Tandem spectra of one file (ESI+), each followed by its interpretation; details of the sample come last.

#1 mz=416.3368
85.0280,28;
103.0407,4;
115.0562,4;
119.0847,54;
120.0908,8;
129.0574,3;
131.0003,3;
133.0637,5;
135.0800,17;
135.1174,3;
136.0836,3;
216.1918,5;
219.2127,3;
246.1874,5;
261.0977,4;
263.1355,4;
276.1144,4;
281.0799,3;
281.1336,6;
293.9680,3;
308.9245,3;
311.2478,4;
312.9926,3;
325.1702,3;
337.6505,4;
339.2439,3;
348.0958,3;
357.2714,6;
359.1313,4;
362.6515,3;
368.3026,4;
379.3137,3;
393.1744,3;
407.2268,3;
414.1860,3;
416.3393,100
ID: Small ions: 135.1174 C10H15+, 85.0280 C4H5O2+. tR 6.7 min.

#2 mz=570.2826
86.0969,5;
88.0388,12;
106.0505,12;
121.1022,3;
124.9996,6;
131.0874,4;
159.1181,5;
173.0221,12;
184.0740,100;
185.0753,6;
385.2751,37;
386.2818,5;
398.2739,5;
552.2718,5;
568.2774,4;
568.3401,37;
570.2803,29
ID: A weak lead: LPS 22:6, C28H44NO9P, [M+H]+. tR 6.8 min.
Peak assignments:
- m/z 86.0969 C5H12N+
- m/z 88.0388 C3H6NO2+
- m/z 106.0505 C3H8NO3+
- m/z 124.9996 C2H6O4P+
- m/z 173.0221 C3H10O6P+
- m/z 184.0740 C5H15NO4P+
- m/z 385.2751 C25H37O3+
- m/z 386.2818 C21H41NO3P+
- m/z 552.2718 C28H43NO8P+ (loss of H2O)
- m/z 570.2803 C28H45NO9P+ precursor

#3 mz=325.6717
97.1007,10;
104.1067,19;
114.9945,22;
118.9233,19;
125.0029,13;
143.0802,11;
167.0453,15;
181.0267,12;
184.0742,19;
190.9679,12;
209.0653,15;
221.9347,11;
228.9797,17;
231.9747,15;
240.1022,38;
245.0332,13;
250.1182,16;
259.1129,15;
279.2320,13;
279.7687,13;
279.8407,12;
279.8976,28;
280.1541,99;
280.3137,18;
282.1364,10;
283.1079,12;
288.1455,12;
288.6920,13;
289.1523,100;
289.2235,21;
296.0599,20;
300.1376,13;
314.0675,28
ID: Small ions: 104.1067 C5H14NO+, 97.1007 C7H13+. Possible markers: 104.1067 (choline). tR 6.9 min.

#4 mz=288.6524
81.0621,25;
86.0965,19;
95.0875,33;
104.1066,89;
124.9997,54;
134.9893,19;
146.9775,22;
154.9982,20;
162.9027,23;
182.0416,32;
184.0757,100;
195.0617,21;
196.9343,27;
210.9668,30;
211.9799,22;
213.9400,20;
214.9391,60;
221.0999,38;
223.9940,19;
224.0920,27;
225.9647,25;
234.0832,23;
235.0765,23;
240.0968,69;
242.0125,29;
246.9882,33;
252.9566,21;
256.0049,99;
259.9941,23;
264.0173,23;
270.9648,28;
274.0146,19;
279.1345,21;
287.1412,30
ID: Small ions: 86.0965 C5H12N+. tR 6.9 min.

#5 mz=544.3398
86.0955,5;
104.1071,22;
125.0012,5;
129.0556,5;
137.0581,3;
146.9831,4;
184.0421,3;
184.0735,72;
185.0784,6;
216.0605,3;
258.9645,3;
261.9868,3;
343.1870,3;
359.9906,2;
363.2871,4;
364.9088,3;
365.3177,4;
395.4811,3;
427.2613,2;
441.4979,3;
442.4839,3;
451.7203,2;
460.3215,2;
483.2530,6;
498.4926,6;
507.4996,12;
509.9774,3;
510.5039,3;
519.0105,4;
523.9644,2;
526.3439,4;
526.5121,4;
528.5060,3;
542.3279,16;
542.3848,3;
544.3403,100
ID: A weak lead: LPC 20:4, C28H50NO7P, [M+H]+. tR 7.0 min.
Peak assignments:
- m/z 104.1071 C5H14NO+
- m/z 129.0556 C6H9O3+
- m/z 184.0735 C5H15NO4P+
- m/z 365.3177 C20H46O3P+
- m/z 544.3403 C28H51NO7P+ precursor

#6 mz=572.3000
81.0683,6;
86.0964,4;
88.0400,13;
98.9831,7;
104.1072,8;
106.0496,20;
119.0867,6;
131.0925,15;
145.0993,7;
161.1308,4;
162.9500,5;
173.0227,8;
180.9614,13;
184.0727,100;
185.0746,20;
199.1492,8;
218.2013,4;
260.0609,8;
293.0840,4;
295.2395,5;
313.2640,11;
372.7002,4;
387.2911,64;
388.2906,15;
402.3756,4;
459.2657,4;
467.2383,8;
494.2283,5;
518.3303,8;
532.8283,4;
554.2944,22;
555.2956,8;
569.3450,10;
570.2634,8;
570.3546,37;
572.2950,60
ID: Small ions: 106.0496 C3H8NO3+, 104.1072 C5H14NO+, 88.0400 C3H6NO2+. tR 7.1 min.

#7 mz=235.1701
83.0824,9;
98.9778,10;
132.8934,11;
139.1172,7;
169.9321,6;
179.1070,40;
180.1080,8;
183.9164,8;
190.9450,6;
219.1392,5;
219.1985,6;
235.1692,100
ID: Best ion formula, uncertain: C15H23O2+. tR 7.1 min.

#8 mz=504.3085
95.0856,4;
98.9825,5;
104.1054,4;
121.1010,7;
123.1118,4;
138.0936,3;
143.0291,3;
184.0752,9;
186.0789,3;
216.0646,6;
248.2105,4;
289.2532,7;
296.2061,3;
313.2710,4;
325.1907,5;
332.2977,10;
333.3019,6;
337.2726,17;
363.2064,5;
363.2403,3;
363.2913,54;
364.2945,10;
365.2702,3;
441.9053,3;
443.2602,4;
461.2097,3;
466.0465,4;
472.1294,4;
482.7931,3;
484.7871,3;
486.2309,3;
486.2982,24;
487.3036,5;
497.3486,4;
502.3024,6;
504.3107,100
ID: Best ion formula, uncertain: C25H47NO7P+. Likely class: Glycerophospholipids. tR 7.2 min.
Peak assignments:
- m/z 95.0856 C7H11+
- m/z 121.1010 C9H13+
- m/z 184.0752 C12H10NO+
- m/z 289.2532 C20H33O+
- m/z 333.3019 C19H41O4+
- m/z 337.2726 C21H37O3+
- m/z 363.2913 C23H39O3+
- m/z 365.2702 C22H37O4+
- m/z 486.2982 C25H45NO6P+ (loss of H2O)
- m/z 504.3107 C25H47NO7P+ precursor

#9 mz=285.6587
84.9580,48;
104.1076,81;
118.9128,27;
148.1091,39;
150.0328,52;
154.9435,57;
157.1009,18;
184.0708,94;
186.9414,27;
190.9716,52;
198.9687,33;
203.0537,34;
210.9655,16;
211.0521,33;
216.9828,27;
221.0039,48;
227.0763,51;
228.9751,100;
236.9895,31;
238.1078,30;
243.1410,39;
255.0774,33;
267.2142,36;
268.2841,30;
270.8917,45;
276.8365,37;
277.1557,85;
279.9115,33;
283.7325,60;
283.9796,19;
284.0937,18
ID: No confident match or formula. tR 7.3 min.

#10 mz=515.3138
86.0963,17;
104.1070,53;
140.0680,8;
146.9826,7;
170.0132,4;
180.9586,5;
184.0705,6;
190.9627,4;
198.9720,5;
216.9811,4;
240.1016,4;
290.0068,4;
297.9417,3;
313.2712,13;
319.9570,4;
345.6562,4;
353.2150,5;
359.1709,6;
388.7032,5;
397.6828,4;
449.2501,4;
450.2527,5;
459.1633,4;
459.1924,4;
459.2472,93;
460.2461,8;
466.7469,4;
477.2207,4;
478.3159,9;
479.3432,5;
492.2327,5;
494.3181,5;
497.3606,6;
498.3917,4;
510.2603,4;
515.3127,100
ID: Small ions: 104.1070 C5H14NO+, 86.0963 C5H12N+. Possible markers: 104.1070 (choline). tR 7.3 min.

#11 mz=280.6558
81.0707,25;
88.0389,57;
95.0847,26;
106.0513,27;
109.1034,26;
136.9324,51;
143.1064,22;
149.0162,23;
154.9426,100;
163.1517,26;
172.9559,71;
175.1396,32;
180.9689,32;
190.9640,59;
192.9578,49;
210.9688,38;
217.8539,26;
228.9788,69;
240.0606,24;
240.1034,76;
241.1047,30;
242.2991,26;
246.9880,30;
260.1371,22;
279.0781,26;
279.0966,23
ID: No annotation. tR 7.3 min.

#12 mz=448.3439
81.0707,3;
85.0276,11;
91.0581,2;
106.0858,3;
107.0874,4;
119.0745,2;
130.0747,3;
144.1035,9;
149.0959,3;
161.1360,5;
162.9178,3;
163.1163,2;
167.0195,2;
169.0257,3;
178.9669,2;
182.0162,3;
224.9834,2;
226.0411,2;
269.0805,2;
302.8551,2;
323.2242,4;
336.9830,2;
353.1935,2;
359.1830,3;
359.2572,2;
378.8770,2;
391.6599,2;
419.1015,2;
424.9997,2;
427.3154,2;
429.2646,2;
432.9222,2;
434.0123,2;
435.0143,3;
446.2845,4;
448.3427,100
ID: Best ion formula, uncertain: C27H46NO4+. tR 7.3 min.

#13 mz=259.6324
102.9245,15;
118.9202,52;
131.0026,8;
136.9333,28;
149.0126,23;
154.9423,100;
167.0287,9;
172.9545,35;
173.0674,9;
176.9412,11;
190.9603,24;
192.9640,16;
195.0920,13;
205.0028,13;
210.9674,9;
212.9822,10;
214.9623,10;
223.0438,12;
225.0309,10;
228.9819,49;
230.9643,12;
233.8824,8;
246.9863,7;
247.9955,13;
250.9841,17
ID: Likely inorganic or metal-containing ion. tR 7.4 min.

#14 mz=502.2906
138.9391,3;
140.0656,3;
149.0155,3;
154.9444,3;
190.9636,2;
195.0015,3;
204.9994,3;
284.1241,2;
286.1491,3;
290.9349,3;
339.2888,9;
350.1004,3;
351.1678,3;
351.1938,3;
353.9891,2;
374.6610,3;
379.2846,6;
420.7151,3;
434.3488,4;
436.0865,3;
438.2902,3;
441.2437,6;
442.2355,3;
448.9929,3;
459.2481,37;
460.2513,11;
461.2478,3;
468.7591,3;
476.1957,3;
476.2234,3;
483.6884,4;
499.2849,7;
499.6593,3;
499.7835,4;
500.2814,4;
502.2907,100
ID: Probably LPE 18:1, C23H46NO7P, as [M+Na]+. tR 7.4 min.
Peak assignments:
- m/z 442.2355 C20H38NNaO6P+ (loss of C3H8O)
- m/z 459.2481 C21H41NaO7P+ (loss of C2H5N)
- m/z 502.2907 C23H46NNaO7P+ precursor

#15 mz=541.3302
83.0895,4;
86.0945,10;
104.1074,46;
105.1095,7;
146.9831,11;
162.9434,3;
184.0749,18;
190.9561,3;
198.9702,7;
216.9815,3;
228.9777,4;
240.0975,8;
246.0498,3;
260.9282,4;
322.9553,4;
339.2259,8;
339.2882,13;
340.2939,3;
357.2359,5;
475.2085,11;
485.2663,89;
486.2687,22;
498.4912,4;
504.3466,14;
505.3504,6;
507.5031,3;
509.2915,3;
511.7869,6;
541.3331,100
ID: Precursor loses C4H8 to 485.2663. Small ions: 104.1074 C5H14NO+. Possible markers: 104.1074 (choline). tR 7.4 min.

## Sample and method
Source: Mus musculus
MS platform: Bruker impact HD (Q-TOF)
Material: maternal small intestine
Time: embryonic day 17.5
Project: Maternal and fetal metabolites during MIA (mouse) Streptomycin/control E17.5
Tags: microbiome, fetomaternal, pregnancy, antibiotics
MassIVE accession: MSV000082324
